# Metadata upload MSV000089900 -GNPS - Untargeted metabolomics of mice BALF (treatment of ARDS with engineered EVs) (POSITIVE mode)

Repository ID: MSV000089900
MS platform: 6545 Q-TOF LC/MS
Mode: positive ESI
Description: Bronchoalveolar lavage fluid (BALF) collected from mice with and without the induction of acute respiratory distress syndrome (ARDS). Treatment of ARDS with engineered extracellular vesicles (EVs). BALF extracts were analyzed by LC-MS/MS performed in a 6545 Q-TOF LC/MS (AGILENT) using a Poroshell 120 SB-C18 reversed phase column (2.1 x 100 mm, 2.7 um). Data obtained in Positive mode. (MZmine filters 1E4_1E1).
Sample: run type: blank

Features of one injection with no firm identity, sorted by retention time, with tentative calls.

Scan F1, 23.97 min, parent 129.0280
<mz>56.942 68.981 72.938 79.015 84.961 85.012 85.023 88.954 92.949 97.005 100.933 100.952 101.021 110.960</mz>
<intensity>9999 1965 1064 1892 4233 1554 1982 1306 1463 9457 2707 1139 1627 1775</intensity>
Reads as inorganic or metal-containing ion. This scan alone may not settle the call.

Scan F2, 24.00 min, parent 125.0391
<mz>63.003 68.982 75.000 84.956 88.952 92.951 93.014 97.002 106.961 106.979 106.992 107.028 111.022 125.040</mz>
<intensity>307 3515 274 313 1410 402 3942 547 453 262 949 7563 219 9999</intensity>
Reads as aluminium adduct ion (AlC2H10O4+).

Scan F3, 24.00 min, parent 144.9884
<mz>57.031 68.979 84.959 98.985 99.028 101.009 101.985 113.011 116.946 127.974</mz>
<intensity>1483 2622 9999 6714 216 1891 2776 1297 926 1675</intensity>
Reads as inorganic or metal-containing ion.

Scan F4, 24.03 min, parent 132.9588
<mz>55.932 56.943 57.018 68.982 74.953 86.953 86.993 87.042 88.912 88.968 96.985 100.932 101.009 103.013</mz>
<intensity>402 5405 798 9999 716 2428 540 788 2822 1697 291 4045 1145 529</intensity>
Reads as inorganic or metal-containing ion.

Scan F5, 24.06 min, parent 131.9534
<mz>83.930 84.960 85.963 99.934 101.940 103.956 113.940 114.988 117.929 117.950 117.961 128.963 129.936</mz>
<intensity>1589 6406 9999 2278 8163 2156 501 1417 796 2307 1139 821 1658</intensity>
Reads as inorganic or metal-containing ion.

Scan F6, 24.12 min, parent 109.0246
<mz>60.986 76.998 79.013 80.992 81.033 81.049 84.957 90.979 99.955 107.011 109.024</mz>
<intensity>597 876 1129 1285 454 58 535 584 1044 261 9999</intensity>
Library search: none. Formula: undetermined. Precursor loses C2H4 to 80.992, CH2O to 79.013, CH4O to 76.998.

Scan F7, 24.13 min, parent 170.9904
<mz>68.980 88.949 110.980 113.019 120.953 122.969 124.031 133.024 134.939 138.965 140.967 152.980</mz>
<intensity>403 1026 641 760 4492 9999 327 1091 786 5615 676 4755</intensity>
Reads as inorganic or metal-containing ion.

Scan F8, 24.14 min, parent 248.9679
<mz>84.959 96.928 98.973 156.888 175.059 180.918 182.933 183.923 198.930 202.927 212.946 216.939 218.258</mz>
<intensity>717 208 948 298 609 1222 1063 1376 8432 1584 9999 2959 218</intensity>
Reads as inorganic or metal-containing ion.

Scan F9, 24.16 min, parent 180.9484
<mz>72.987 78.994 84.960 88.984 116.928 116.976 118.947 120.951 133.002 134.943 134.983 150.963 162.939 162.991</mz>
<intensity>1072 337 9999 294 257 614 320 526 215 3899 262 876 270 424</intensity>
Reads as inorganic or metal-containing ion.

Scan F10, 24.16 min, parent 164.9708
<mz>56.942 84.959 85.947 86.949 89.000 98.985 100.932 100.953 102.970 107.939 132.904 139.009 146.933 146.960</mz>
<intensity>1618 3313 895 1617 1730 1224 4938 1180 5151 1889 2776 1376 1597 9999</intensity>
Reads as inorganic or metal-containing ion.

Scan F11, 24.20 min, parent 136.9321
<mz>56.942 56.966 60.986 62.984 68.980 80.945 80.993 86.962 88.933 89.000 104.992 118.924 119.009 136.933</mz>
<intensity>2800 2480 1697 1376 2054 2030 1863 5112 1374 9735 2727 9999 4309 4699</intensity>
Reads as inorganic or metal-containing ion. This scan alone may not settle the call.

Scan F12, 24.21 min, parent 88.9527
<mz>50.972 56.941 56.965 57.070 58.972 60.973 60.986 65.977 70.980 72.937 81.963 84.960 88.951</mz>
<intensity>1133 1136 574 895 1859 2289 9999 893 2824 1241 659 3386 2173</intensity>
Reads as inorganic or metal-containing ion.

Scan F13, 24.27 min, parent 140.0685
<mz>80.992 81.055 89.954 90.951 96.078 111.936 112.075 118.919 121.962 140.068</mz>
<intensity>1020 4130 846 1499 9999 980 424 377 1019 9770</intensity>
<annotation>"" "" "" "" "C4H11NNa+ (loss of CO2)" "" "C4H11NNaO+ (loss of CO)" "" "" "precursor"</annotation>
Best ion formula, uncertain: C5H11NNaO2+. This scan alone may not settle the call.
Possible structures for C5H11NO2 [M+Na]+ (probability): VALINE, CC(C)C(N)C(=O)O: 11% | other: 89%

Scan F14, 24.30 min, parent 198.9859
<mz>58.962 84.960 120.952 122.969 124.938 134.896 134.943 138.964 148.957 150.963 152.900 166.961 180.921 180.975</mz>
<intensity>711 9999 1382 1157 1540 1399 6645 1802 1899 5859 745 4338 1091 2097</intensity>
Reads as inorganic or metal-containing ion.

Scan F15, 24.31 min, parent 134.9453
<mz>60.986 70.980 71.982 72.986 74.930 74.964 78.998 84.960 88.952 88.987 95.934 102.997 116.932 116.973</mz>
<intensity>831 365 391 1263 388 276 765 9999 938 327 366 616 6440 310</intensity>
Reads as inorganic or metal-containing ion.

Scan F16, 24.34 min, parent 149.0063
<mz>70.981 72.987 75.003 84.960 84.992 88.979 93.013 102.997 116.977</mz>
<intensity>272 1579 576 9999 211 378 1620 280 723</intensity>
Reads as inorganic or metal-containing ion.

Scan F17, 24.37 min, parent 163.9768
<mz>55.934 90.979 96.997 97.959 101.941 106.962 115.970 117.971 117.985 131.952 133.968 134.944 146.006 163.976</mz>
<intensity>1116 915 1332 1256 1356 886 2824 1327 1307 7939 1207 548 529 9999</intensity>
Reads as inorganic or metal-containing ion.

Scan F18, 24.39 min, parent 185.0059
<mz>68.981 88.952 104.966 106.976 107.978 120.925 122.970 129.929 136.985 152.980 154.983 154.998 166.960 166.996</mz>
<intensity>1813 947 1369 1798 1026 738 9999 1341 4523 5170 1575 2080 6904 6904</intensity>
Reads as inorganic or metal-containing ion.

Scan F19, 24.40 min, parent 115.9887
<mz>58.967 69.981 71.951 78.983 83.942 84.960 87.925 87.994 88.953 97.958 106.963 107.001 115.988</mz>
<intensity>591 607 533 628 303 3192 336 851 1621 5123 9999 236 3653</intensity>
Reads as inorganic or metal-containing ion.

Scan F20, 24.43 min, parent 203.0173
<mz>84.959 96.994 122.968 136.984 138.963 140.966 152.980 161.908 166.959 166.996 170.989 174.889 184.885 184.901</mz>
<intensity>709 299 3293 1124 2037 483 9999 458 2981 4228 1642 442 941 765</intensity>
Reads as inorganic or metal-containing ion.

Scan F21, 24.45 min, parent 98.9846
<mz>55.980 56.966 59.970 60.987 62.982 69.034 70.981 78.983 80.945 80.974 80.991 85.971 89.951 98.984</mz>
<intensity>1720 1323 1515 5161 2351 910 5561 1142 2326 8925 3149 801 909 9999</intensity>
Reads as inorganic or metal-containing ion.

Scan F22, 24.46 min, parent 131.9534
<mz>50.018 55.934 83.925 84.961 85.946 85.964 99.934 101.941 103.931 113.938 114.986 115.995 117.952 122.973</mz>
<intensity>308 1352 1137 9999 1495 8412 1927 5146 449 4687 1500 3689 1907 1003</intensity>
Reads as inorganic or metal-containing ion.

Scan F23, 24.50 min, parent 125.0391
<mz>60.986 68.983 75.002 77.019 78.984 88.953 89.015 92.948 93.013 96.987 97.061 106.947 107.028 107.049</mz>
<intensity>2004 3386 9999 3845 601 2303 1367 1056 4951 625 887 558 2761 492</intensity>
Reads as aluminium adduct ion (AlC2H10O4+).

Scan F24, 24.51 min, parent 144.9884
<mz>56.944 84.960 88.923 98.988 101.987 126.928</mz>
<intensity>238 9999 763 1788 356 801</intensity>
Reads as inorganic or metal-containing ion.

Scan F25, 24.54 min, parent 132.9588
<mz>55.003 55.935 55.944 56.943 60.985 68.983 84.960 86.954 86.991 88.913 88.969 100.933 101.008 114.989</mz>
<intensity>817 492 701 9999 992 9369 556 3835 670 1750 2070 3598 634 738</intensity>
Reads as inorganic or metal-containing ion.

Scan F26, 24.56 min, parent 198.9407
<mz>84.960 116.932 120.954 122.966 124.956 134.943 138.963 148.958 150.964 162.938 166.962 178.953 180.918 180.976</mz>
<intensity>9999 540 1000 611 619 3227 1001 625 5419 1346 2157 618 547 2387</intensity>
Reads as inorganic or metal-containing ion.

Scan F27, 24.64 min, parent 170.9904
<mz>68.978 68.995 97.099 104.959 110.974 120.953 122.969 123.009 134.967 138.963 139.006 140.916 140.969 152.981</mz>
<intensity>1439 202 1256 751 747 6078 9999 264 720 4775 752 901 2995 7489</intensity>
Reads as inorganic or metal-containing ion.

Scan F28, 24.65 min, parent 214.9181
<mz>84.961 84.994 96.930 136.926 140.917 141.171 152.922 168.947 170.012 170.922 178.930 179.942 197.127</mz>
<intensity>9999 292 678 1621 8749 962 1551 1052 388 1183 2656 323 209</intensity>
Reads as inorganic or metal-containing ion.

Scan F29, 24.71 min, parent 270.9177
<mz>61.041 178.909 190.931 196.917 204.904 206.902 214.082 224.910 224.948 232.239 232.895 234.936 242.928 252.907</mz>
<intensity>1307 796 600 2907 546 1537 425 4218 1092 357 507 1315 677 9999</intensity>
Reads as inorganic or metal-containing ion.
